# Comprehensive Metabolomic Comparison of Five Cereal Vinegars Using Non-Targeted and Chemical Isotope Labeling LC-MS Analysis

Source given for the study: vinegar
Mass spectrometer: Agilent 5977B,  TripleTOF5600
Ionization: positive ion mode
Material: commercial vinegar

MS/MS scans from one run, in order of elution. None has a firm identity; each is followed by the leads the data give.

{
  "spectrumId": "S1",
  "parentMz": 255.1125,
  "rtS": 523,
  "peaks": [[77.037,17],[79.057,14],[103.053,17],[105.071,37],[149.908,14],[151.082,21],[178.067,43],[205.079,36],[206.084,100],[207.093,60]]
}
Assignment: Tentative composition C15H15N2O2+. This spectrum alone may not be enough to confirm it.
Candidates for C15H14N2O2 [M+H]+, with the chance of each: O=C1Nc2ccccc2C12CCNC2c1ccco1 (in silico) 11%; something else 89%
Fragment ions: 105.071: C8H9+; 206.084: C14H10N2+•; 207.093: C14H11N2+ (CH4O2 lost)

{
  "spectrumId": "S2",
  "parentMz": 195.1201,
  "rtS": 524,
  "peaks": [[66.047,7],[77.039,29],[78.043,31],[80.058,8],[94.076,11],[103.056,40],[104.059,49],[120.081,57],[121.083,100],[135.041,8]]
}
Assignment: Ion formula C11H16NO2+; adduct and structure open. The selected precursor is its M+1 isotope peak.

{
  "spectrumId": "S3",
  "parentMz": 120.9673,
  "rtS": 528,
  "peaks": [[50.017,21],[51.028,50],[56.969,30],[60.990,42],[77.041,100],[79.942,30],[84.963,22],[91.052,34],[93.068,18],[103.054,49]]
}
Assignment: Unknown.

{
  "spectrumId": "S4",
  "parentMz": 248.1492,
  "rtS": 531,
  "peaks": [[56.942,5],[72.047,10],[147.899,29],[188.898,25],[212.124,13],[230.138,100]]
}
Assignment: Tentatively O=CC(NC1CCCC1)C(O)C(O)C(O)CO or a related isomer (C11H21NO5, [M+H]+).
Candidates for C11H21NO5 [M+H]+, with the chance of each: O=CC(NC1CCCC1)C(O)C(O)C(O)CO 36%; something else 64%
Fragment ions: 230.138: C11H20NO4+ (H2O lost)

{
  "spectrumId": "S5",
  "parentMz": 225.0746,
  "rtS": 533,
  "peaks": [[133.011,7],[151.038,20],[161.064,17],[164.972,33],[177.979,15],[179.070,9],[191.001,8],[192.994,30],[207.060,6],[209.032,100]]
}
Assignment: Ion formula C11H13O5+; adduct and structure open. A better scan would help confirm this. Some main peaks are unassigned, so the spectrum may be mixed.

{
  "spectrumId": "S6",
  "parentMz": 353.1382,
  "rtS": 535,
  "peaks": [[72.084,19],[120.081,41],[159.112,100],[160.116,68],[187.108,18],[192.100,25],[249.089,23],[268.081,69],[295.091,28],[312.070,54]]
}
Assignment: By mass alone: 120.081 C8H10N+. Often a marker: 120.081 (phenylalanine immonium); isomers are possible.

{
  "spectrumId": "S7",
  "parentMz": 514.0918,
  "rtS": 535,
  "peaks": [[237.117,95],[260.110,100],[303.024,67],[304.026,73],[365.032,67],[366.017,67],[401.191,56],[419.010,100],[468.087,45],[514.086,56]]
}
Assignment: Losses from the precursor: CH2O2 to 468.087.

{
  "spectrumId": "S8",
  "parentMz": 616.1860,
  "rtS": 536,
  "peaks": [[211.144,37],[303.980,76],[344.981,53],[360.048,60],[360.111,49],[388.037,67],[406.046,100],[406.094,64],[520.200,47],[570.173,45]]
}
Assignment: Tentative composition C26H34NO16+.
Fragment ions: 303.980: C5H6NO14+; 344.981: C7H7NO15+•; 360.048: C17H12O9+•; 388.037: C10H14NO15+; 406.046: C10H16NO16+

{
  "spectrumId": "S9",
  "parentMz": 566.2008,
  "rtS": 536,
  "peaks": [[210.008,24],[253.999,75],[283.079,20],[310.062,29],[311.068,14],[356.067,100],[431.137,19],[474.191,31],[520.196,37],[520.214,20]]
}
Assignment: Candidate ion formulas, none certain: C22H36N3O12S+ 0.17. Losses from the precursor: CH2O2 to 520.196.

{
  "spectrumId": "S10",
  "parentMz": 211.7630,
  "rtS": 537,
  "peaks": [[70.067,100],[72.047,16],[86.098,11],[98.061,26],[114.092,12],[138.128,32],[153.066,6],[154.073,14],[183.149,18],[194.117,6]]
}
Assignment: No confident match or formula.

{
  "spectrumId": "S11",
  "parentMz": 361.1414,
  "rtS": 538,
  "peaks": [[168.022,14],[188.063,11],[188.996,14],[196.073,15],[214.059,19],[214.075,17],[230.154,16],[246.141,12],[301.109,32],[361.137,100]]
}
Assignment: No annotation.

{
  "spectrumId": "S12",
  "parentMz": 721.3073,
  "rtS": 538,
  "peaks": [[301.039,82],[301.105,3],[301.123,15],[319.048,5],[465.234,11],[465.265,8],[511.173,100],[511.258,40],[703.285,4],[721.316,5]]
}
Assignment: Candidate ion formulas, none certain: C33H53O15S+ 0.10.

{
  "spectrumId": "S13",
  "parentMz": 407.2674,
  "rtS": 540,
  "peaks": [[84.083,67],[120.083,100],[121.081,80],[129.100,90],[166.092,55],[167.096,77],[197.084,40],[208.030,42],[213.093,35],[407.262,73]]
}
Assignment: Unassigned.

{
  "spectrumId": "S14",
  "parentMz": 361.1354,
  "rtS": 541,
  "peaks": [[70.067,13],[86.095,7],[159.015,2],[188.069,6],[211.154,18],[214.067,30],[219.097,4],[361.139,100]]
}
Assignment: Ion formula C16H22N2NaO6+; adduct and structure open. Another ion of the same compound would help confirm this.

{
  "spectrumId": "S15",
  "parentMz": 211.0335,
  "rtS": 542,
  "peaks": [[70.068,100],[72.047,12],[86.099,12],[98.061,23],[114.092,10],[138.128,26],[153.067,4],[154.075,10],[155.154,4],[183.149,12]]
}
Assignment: No confident match or formula.

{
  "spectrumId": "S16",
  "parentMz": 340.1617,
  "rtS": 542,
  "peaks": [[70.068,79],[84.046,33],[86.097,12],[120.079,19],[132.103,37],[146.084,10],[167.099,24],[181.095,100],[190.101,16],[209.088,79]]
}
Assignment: By mass alone: 132.103 C6H14NO2+, 86.097 C5H12N+.

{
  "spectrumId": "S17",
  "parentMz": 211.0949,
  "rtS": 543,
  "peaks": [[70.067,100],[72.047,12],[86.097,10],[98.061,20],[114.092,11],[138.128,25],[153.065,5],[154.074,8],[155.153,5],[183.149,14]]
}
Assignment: No annotation.

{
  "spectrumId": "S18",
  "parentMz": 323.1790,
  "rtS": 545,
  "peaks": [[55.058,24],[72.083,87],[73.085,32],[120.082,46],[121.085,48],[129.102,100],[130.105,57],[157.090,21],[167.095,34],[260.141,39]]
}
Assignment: By mass alone: 121.085 C5H13O3+, 120.082 C8H10N+. Often a marker: 120.082 (phenylalanine immonium); isomers are possible.

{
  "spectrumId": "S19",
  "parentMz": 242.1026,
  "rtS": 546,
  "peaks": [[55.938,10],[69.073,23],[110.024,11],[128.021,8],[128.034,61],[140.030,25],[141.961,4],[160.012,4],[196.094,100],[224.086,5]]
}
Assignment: Tentative composition C11H16NO5+.

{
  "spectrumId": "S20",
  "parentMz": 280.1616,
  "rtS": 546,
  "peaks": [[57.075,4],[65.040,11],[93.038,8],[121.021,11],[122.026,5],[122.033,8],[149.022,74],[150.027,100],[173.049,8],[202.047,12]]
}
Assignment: Tentative composition C16H23O4+. The selected precursor is its M+1 isotope peak.

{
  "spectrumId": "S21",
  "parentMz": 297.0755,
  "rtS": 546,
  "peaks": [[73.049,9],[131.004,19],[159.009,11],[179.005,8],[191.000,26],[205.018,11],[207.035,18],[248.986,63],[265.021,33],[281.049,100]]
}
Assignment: Likely siloxane background ion.

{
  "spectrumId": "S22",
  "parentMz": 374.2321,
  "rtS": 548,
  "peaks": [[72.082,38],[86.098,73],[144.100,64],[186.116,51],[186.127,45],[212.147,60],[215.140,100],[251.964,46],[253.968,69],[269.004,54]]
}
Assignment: Tentative composition C22H32NO4+. Some main peaks are unassigned, so the spectrum may be mixed.

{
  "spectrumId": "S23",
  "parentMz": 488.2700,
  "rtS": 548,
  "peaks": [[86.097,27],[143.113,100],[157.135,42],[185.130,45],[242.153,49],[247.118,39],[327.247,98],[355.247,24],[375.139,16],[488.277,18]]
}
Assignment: By mass alone: 157.135 C8H17N2O+, 86.097 C5H12N+. Often a marker: 86.097 (leucine or isoleucine immonium); isomers are possible.

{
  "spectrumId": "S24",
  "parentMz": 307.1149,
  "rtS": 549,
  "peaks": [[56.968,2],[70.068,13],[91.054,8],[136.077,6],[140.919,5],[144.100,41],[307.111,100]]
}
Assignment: By mass alone: 91.054 C7H7+. Often a marker: 91.054 (benzyl or tropylium); isomers are possible.

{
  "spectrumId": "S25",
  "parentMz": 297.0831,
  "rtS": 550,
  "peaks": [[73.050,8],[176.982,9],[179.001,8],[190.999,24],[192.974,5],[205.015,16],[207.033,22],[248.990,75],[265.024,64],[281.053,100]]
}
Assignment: Likely siloxane background ion.

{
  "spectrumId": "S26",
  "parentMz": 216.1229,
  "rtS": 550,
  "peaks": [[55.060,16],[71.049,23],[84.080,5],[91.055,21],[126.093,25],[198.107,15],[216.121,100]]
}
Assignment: Candidate ion formulas, none certain: C10H18NO4+ 0.47. Losses from the precursor: C5H8O4 to 84.080. By mass alone: 126.093 C7H12NO+, 84.080 C5H10N+. Often a marker: 84.080 (lysine or pipecolate immonium); isomers are possible.

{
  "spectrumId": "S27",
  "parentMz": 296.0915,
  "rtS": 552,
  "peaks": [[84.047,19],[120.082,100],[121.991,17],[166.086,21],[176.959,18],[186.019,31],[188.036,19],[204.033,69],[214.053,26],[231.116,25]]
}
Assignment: Tentative composition C17H14NO4+. Some main peaks are unassigned, so the spectrum may be mixed.

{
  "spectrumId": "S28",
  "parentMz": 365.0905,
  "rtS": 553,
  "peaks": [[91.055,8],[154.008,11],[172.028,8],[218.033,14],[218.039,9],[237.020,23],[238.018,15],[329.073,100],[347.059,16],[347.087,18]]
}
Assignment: By mass alone: 91.055 C7H7+.

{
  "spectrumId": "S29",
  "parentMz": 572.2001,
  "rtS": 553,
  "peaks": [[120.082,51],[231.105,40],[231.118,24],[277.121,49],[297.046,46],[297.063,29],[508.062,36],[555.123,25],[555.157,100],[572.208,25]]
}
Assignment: By mass alone: 120.082 C8H10N+. Often a marker: 120.082 (phenylalanine immonium); isomers are possible.

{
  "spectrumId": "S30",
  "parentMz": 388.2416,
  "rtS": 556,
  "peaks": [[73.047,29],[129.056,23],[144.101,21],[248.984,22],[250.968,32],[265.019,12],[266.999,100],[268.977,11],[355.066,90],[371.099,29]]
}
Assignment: Likely siloxane background ion.

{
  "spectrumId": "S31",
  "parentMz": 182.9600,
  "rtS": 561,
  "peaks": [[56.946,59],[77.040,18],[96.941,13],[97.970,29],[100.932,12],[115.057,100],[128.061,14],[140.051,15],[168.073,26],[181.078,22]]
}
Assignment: Unknown.

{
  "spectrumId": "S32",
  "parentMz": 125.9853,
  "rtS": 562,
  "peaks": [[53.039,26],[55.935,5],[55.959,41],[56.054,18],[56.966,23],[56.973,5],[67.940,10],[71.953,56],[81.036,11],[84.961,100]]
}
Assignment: Likely inorganic or metal-containing ion. A better scan would help confirm this.

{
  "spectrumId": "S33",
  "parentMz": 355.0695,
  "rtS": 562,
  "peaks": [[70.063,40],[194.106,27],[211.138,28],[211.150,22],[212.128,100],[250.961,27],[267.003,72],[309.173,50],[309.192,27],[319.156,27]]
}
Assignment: Unknown.

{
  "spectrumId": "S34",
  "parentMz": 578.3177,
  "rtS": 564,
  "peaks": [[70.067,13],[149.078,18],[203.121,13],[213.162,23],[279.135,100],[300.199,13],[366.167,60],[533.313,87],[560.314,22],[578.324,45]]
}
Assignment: Tentative composition C28H44N5O8+.
Fragment ions: 213.162: C11H21N2O2+; 279.135: C14H19N2O4+; 366.167: C17H24N3O6+; 578.324: C28H44N5O8+ precursor
